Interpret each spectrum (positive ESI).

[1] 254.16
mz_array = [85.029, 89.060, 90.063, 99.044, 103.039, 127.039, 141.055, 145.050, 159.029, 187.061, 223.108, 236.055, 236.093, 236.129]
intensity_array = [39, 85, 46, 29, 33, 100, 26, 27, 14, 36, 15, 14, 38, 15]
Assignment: Low-mass fragments fit 89.060 C4H9O2+. Formula: undetermined. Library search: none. Elutes at 0.9 min.

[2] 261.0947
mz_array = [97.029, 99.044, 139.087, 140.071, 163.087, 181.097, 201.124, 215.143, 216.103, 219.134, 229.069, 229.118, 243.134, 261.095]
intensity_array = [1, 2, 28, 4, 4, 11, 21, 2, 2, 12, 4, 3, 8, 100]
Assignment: Low-mass fragments fit 140.071 C7H10NO2+, 139.087 C7H11N2O+, 99.044 C5H7O2+, 97.029 C5H5O2+. Formula: undetermined. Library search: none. Elutes at 0.9 min.

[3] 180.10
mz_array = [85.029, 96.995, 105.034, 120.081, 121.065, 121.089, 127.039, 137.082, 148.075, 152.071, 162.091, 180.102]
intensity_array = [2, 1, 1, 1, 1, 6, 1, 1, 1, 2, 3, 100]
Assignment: Low-mass fragments fit 152.071 C8H10NO2+, 148.075 C9H10NO+, 137.082 C6H9N4+, 120.081 C8H10N+, 85.029 C4H5O2+. Formula: undetermined. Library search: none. Elutes at 0.9 min.

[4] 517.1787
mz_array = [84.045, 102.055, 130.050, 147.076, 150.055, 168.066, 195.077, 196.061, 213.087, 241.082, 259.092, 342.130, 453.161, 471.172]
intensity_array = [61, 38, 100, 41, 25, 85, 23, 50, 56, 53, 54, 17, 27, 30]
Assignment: Possibly a dimer of the ion at 259.092. Low-mass fragments fit 168.066 C8H10NO3+, 147.076 C5H11N2O3+, 130.050 C5H8NO3+, 102.055 C4H8NO2+, 84.045 C4H6NO+. Formula: undetermined. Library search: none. Elutes at 0.9 min.

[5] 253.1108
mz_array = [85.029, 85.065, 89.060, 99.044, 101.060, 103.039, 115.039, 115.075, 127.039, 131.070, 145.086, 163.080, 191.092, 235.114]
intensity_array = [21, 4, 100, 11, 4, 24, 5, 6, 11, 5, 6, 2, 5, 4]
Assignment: Low-mass fragments fit 145.086 C7H13O3+, 131.070 C6H11O3+, 115.075 C6H11O2+, 103.039 C4H7O3+, 89.060 C4H9O2+. Formula: undetermined. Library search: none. Elutes at 0.9 min.

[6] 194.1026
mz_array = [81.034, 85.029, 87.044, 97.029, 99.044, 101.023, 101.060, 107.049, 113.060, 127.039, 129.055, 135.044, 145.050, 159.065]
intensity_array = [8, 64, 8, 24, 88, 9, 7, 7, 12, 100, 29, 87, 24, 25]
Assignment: Low-mass fragments fit 101.060 C5H9O2+, 87.044 C4H7O2+. Formula: undetermined. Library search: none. Elutes at 0.9 min.

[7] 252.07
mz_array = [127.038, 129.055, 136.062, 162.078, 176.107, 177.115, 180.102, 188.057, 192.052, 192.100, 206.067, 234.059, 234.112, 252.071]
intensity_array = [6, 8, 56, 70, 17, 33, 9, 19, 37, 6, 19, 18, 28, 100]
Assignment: Low-mass fragments fit 136.062 C5H6N5+. Formula: undetermined. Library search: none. Elutes at 0.9 min.

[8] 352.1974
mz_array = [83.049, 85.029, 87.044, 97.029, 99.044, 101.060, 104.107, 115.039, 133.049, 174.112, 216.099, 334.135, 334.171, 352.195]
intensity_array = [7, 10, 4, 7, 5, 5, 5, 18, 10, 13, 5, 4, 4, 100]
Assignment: Low-mass fragments fit 174.112 C8H16NO3+, 115.039 C5H7O3+, 104.107 C5H14NO+, 101.060 C5H9O2+, 99.044 C5H7O2+, 97.029 C5H5O2+, 87.044 C4H7O2+, 85.029 C4H5O2+, 83.049 C5H7O+. Formula: undetermined. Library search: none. Elutes at 0.9 min.

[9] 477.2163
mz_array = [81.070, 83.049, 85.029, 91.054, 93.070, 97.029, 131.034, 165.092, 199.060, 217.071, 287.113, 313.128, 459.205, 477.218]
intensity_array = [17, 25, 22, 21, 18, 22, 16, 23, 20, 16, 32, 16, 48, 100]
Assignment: Low-mass fragments fit 131.034 C5H7O4+, 97.029 C5H5O2+, 93.070 C7H9+, 91.054 C7H7+, 85.029 C4H5O2+, 83.049 C5H7O+, 81.070 C6H9+. Formula: undetermined. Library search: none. Elutes at 0.9 min.

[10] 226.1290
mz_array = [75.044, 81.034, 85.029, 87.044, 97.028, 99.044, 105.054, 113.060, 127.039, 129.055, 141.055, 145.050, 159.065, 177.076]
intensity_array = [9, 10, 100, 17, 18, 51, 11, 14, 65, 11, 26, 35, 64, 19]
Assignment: Low-mass fragments fit 105.054 C4H9O3+, 75.044 C3H7O2+. Formula: undetermined. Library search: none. Elutes at 1.0 min.

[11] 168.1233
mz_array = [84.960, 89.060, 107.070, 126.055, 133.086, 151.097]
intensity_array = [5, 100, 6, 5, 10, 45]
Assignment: Low-mass fragments fit 151.097 C6H15O4+, 107.070 C4H11O3+. Formula: undetermined. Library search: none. Elutes at 1.0 min.

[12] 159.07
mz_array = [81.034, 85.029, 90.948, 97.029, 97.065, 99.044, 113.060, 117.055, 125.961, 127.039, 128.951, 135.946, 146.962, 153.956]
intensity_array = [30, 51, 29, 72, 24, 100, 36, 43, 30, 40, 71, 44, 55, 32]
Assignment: Reads as inorganic or metal-containing ion. This scan alone may not settle the call. Elutes at 1.0 min.

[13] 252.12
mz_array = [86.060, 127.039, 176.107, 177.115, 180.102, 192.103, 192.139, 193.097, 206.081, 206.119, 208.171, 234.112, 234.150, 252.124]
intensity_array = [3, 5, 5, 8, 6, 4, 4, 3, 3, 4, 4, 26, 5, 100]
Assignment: Low-mass fragments fit 127.039 C6H7O3+, 86.060 C4H8NO+. Formula: undetermined. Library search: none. Elutes at 1.0 min.

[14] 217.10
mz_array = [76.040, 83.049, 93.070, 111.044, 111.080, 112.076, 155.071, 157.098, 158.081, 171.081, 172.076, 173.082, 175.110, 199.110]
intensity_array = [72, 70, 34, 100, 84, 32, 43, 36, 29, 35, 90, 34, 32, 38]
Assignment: Low-mass fragments fit 157.098 C7H13N2O2+, 112.076 C6H10NO+, 111.080 C7H11O+, 111.044 C6H7O2+, 93.070 C7H9+, 83.049 C5H7O+, 76.040 C2H6NO2+. Formula: undetermined. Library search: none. Elutes at 1.0 min.

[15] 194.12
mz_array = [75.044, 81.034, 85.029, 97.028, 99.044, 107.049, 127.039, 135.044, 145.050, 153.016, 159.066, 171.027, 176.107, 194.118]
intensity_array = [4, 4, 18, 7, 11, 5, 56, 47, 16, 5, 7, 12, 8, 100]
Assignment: Low-mass fragments fit 75.044 C3H7O2+. Formula: undetermined. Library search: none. Elutes at 1.0 min.

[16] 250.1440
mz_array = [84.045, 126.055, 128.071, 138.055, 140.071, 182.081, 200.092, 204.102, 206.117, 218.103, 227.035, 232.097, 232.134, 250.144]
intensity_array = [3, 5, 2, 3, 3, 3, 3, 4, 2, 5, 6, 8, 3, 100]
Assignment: Low-mass fragments fit 140.071 C7H10NO2+, 138.055 C7H8NO2+, 128.071 C6H10NO2+, 126.055 C6H8NO2+, 84.045 C4H6NO+. Formula: undetermined. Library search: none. Elutes at 1.1 min.

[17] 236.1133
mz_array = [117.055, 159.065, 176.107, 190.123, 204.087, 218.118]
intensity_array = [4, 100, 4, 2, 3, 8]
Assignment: Low-mass fragments fit 159.065 C7H11O4+. Formula: undetermined. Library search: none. Elutes at 1.1 min.

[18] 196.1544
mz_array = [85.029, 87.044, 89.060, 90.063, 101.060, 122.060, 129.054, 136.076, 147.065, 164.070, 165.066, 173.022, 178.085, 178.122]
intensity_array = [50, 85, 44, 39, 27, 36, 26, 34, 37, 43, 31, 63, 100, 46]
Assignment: Formula: undetermined. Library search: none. Elutes at 1.1 min.

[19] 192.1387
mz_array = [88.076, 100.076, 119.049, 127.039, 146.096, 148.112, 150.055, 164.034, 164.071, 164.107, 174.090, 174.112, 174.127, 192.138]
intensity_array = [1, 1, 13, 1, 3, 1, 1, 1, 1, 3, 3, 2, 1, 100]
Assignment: Low-mass fragments fit 174.127 C12H16N+, 164.107 C10H14NO+, 148.112 C10H14N+, 146.096 C10H12N+, 100.076 C5H10NO+, 88.076 C4H10NO+. Formula: undetermined. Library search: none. Elutes at 1.2 min.

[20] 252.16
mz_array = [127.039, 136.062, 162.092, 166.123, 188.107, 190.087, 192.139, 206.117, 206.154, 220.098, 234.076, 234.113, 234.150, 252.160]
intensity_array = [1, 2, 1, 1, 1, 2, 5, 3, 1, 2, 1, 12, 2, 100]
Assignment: Low-mass fragments fit 166.123 C10H16NO+. Formula: undetermined. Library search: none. Elutes at 1.2 min.

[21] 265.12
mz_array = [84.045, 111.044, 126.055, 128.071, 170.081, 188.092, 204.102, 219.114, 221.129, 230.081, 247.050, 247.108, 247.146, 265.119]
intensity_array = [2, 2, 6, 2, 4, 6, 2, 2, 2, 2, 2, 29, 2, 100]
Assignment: Low-mass fragments fit 128.071 C6H10NO2+, 126.055 C6H8NO2+, 111.044 C6H7O2+, 84.045 C4H6NO+. Formula: undetermined. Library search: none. Elutes at 1.2 min.

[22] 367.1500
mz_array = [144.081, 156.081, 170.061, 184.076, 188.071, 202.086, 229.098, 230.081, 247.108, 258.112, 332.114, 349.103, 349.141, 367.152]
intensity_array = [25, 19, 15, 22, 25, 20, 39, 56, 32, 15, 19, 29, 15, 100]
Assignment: Low-mass fragments fit 156.081 C11H10N+, 144.081 C10H10N+. Formula: undetermined. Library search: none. Elutes at 1.2 min.

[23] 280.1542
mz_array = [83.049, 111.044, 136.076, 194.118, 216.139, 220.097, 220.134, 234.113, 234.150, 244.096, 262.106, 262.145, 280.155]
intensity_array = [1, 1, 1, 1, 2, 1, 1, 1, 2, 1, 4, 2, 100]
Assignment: Low-mass fragments fit 136.076 C8H10NO+, 111.044 C6H7O2+, 83.049 C5H7O+. Formula: undetermined. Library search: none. Elutes at 1.2 min.

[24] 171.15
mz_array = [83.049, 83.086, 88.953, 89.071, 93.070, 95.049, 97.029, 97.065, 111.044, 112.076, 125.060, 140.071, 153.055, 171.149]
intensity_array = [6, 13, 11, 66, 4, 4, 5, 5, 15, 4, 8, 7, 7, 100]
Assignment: Low-mass fragments fit 112.076 C6H10NO+, 97.065 C6H9O+, 89.071 C3H9N2O+, 83.086 C6H11+, 83.049 C5H7O+. Formula: undetermined. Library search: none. Elutes at 1.2 min.

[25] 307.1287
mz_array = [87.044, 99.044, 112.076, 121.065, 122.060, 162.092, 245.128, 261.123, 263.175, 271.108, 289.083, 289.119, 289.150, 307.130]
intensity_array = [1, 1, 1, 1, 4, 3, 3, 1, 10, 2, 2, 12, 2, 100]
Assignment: Low-mass fragments fit 122.060 C7H8NO+, 121.065 C8H9O+, 112.076 C6H10NO+, 99.044 C5H7O2+, 87.044 C4H7O2+. Formula: undetermined. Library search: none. Elutes at 1.3 min.

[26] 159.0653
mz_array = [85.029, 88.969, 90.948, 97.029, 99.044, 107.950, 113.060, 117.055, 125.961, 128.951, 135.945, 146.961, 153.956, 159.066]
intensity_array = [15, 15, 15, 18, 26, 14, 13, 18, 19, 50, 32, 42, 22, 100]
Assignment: Low-mass fragments fit 117.055 C5H9O3+, 113.060 C6H9O2+, 99.044 C5H7O2+, 97.029 C5H5O2+, 85.029 C4H5O2+. Formula: undetermined. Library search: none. Elutes at 1.3 min.

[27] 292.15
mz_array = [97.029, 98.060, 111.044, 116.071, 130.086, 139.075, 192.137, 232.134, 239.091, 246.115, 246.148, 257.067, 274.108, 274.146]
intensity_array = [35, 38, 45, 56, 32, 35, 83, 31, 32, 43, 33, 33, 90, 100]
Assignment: Low-mass fragments fit 130.086 C6H12NO2+, 116.071 C5H10NO2+, 111.044 C6H7O2+, 98.060 C5H8NO+, 97.029 C5H5O2+. Formula: undetermined. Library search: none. Elutes at 1.3 min.

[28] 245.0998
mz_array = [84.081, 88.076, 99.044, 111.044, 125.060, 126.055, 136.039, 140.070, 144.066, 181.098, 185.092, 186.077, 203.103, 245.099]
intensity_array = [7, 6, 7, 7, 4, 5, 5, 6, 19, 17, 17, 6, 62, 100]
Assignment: Low-mass fragments fit 140.070 C7H10NO2+, 126.055 C6H8NO2+, 88.076 C4H10NO+, 84.081 C5H10N+. Formula: undetermined. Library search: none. Elutes at 1.3 min.

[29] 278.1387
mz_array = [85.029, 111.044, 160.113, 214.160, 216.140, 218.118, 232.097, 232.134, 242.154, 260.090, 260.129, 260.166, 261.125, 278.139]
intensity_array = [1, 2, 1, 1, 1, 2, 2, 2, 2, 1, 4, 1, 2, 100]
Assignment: Low-mass fragments fit 160.113 C11H14N+, 111.044 C6H7O2+, 85.029 C4H5O2+. Formula: undetermined. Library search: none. Elutes at 1.3 min.

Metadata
Source given for the study: environmental samples
Acquired on: Q Exactive
Study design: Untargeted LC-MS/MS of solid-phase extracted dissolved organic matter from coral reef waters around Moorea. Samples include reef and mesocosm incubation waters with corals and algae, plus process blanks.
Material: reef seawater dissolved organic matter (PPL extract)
Extract: solid-phase extraction (PPL)
Setting: coral reef, Moorea
Dataset: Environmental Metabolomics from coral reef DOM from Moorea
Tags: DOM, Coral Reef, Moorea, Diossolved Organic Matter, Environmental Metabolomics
